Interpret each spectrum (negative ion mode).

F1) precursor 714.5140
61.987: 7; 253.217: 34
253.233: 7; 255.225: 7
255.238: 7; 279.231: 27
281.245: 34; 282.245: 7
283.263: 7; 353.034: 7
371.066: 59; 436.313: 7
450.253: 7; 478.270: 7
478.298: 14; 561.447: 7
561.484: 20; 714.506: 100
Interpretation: Assigned ions: 478.298 C23H45NO7P-, 282.245 C17H32NO2-, 279.231 C18H31O2-, 253.217 C16H29O2-. Tentative composition C39H73NO8P-. Likely class: Glycerophospholipids. Estimated probability 0.69. RT = 39 s

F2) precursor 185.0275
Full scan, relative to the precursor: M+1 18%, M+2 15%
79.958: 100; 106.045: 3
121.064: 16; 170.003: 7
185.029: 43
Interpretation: Ion C8H9O3S-, likely [M-H]- of C8H10O3S; structure open. A better scan would help confirm this. Estimated probability 0.84. RT = 40 s.
Structure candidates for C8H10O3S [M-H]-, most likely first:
2-ethylbenzenesulfonic acid, CCc1ccccc1S(=O)(=O)O, p=0.31
4-ethylphenylsulfonic acid, CCc1ccc(S(=O)(=O)O)cc1, p=0.11
something else, p=0.58

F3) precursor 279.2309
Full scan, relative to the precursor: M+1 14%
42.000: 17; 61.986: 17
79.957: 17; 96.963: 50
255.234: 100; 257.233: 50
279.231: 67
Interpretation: Tentative composition C18H31O2-. A better scan would help confirm this. RT = 40 s

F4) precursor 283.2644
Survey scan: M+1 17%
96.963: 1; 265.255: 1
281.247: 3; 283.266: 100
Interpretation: Ion C18H35O2-, likely [M-H]- of C18H36O2; structure open. RT = 40 s

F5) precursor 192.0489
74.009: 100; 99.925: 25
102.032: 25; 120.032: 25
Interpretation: Ion formula C10H10NOS-; adduct and structure open. A better scan would help confirm this. Much of the strong signal is not assigned to this ion. RT = 41 s

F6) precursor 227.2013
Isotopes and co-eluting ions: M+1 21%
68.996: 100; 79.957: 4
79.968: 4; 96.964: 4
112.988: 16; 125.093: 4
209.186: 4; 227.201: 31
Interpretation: Tentative composition C14H27O2-. A better scan would help confirm this. Much of the strong signal is not assigned to this ion. RT = 41 s

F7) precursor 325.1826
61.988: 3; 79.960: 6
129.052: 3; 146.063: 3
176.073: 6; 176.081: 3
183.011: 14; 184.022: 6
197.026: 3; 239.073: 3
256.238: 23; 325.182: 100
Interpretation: Assigned ions: 239.073 C12H15O3S-, 197.026 C9H9O3S-, 183.011 C8H7O3S-. Tentative composition C18H29O3S-. RT = 41 s

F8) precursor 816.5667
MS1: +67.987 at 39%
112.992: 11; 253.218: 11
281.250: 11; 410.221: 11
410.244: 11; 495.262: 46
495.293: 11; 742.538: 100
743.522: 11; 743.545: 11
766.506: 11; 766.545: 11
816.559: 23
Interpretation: A weak lead: PC 34:2, C42H80NO8P, [M+CH3COO]-. A better scan would help confirm this. Estimated probability 0.67. RT = 41 s

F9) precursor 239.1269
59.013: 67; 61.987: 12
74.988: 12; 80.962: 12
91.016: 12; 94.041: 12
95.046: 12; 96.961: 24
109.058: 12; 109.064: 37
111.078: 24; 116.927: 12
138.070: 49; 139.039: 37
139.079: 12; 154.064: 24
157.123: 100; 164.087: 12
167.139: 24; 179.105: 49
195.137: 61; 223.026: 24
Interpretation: Ion formula C13H19O4-; adduct and structure open. A better scan would help confirm this. Estimated probability 0.93. RT = 42 s

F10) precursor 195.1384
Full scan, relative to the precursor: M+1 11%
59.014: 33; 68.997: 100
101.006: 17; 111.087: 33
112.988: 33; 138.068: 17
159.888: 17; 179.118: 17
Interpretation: Main product ions: 68.997 C3HO2-, 59.014 C2H3O2-. Ion C12H19O2-, likely [M-H]- of C12H20O2; structure open. Estimated probability 0.71. RT = 42 s

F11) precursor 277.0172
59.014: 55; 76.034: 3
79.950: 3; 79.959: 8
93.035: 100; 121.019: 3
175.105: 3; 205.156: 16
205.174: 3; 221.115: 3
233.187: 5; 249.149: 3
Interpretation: Ion C13H9O5S-, likely [M-H]- of C13H10O5S; structure open. A better scan would help confirm this. Estimated probability 0.72. RT = 43 s.
Structure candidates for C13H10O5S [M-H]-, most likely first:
2-phenoxycarbonylbenzenesulfonic acid, O=C(Oc1ccccc1)c1ccccc1S(=O)(=O)O, p=0.33
4-phenoxycarbonylbenzenesulfonic acid, O=C(Oc1ccccc1)c1ccc(S(=O)(=O)O)cc1, p=0.06
something else, p=0.61

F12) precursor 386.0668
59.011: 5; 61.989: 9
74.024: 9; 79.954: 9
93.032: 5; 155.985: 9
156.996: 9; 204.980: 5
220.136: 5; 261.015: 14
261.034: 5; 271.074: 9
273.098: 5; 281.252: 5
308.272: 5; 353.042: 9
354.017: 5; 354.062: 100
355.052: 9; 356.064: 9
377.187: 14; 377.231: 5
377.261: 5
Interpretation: Tentative formulas, best first: C15H17FN3O4S2-, score 0.88. Top candidate: [M-H]- of C15H18FN3O4S2. Under C15H17FN3O4S2-: assigned ions: 354.062 C14H16N3O4S2-, 74.024 C2H4NO2-. The spectrum may be mixed. RT = 43 s

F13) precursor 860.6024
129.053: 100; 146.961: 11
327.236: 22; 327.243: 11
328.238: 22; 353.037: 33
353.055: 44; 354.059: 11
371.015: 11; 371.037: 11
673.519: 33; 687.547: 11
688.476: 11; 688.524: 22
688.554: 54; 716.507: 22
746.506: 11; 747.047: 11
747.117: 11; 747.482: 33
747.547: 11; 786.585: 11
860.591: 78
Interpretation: Assigned ions: 747.482 C39H72O11P-, 688.554 C42H74NO6-. Tentative composition C46H87NO11P-. RT = 43 s

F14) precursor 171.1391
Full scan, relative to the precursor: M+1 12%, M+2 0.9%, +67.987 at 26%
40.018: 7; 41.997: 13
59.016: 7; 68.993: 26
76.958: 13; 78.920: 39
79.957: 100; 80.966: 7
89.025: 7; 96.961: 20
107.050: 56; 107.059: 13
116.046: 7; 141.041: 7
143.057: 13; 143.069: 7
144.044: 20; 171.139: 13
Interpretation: Tentative composition C10H19O2-. A better scan would help confirm this. Much of the strong signal is not assigned to this ion. RT = 45 s

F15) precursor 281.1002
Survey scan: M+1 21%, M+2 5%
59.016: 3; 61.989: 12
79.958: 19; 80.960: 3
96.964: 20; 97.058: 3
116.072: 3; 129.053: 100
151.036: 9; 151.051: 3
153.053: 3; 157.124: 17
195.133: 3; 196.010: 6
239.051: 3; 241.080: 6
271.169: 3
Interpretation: No confident match or formula. RT = 45 s

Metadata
Source: Homo sapiens
MS platform: ABI Sciex 6600 TripleTOF
Strain: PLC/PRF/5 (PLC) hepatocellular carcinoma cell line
Material: Cultured cells
Genotype: circLARP2 knockout
Sample: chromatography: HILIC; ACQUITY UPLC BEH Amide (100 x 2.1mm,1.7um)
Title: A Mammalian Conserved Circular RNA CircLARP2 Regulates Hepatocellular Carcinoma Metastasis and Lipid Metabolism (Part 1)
